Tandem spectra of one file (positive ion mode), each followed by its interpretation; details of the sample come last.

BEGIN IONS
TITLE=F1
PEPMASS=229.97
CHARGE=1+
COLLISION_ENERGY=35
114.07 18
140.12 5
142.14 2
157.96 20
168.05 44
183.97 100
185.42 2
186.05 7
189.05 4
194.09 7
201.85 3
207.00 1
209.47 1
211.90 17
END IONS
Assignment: Reads as inorganic or metal-containing ion. A better scan would help confirm this. (p = 0.78). Retention time: 473 s.

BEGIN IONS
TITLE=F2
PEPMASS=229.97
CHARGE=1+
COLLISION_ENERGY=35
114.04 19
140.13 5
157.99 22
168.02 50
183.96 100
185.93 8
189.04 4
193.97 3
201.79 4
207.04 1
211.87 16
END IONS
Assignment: Reads as inorganic or metal-containing ion. A better scan would help confirm this. (p = 0.78). Retention time: 492 s.

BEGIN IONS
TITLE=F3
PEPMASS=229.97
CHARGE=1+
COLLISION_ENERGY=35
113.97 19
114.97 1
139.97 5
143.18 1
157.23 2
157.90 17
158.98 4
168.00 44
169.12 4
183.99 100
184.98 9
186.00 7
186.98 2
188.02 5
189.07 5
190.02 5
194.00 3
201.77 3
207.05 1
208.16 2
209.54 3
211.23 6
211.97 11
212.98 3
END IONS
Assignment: Reads as inorganic or metal-containing ion. A better scan would help confirm this. (p = 0.78). Retention time: 497 s.

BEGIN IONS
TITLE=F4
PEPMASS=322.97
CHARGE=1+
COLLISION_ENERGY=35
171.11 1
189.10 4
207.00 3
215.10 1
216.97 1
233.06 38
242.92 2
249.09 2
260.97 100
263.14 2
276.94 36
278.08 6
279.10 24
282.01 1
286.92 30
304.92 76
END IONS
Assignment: Reads as inorganic or metal-containing ion. A better scan would help confirm this. (p = 0.78). Retention time: 469 s.

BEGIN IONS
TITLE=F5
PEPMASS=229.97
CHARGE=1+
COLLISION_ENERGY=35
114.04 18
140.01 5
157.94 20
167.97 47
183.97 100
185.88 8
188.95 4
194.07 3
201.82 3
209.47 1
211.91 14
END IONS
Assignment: Reads as inorganic or metal-containing ion. A better scan would help confirm this. (p = 0.78). Retention time: 490 s.

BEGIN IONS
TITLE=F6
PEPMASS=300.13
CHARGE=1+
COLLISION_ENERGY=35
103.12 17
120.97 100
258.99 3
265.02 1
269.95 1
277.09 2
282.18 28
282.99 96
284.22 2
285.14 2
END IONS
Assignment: Best ion formula, uncertain: C10H22NO9+. The call may need more than this one scan. Retention time: 473 s.

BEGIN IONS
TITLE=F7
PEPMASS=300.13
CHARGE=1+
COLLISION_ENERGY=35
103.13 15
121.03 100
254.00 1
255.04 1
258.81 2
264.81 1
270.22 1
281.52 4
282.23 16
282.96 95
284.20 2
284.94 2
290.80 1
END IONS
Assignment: Best ion formula, uncertain: C10H22NO9+. The call may need more than this one scan. Retention time: 478 s.

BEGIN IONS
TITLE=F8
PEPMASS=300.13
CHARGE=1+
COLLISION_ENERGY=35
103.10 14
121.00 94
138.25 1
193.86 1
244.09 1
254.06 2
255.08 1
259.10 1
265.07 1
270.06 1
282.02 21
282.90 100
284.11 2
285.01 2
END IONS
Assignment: Best ion formula, uncertain: C10H22NO9+. The call may need more than this one scan. Retention time: 496 s.

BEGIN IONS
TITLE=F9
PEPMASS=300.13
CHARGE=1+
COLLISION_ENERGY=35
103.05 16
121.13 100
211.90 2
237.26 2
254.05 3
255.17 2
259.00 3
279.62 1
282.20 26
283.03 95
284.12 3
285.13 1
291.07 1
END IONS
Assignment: Best ion formula, uncertain: C10H22NO9+. The call may need more than this one scan. Retention time: 498 s.

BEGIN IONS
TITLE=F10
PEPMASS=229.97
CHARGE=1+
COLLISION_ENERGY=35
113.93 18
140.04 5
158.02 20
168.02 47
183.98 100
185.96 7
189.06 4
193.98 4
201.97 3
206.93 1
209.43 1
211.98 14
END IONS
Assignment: Reads as inorganic or metal-containing ion. A better scan would help confirm this. (p = 0.78). Retention time: 487 s.

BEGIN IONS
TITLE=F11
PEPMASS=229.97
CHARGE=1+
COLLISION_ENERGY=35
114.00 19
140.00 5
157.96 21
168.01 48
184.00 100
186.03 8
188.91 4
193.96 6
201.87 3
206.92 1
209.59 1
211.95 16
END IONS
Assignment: Reads as inorganic or metal-containing ion. A better scan would help confirm this. (p = 0.78). Retention time: 478 s.

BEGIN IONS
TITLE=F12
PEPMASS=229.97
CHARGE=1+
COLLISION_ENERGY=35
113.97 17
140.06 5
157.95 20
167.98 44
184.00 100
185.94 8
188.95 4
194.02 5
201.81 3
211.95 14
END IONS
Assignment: Reads as inorganic or metal-containing ion. A better scan would help confirm this. (p = 0.78). Retention time: 482 s.

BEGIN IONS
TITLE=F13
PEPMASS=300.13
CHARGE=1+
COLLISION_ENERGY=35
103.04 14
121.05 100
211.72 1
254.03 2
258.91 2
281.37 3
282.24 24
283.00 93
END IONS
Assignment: Best ion formula, uncertain: C10H22NO9+. The call may need more than this one scan. Retention time: 485 s.

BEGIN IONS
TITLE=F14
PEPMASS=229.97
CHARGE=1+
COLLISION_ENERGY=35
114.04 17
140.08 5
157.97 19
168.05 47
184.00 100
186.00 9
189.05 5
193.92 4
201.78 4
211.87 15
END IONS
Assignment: Reads as inorganic or metal-containing ion. A better scan would help confirm this. (p = 0.78). Retention time: 485 s.

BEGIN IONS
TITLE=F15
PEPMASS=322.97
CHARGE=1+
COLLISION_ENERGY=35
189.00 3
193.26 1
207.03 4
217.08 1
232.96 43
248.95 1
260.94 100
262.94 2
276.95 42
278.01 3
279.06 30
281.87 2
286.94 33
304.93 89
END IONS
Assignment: Reads as inorganic or metal-containing ion. A better scan would help confirm this. (p = 0.78). Retention time: 471 s.

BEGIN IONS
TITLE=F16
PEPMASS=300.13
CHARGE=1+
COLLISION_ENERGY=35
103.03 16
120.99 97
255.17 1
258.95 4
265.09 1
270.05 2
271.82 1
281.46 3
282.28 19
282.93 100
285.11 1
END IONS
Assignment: Best ion formula, uncertain: C10H22NO9+. The call may need more than this one scan. Retention time: 470 s.

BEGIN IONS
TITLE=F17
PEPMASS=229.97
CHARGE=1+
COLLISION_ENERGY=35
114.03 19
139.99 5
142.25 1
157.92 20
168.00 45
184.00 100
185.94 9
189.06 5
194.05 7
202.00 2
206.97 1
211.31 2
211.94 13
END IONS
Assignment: Reads as inorganic or metal-containing ion. A better scan would help confirm this. (p = 0.78). Retention time: 471 s.

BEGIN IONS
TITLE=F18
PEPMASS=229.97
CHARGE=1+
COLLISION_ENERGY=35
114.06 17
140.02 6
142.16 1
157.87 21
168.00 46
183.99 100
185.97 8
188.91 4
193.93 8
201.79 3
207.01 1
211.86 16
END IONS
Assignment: Reads as inorganic or metal-containing ion. A better scan would help confirm this. (p = 0.78). Retention time: 475 s.

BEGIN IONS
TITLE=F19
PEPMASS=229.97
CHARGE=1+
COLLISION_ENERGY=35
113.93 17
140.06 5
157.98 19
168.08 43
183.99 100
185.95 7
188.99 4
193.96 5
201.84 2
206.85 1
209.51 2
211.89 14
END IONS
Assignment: Reads as inorganic or metal-containing ion. A better scan would help confirm this. (p = 0.78). Retention time: 480 s.

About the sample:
Listed for the study as a whole: Physcomitrium patens, blank sample
Instrument: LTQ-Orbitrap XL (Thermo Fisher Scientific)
This injection: tissue: gametophore; treatment: 15N treatment; strain: Gransden; organism: Physcomitrium patens
Title: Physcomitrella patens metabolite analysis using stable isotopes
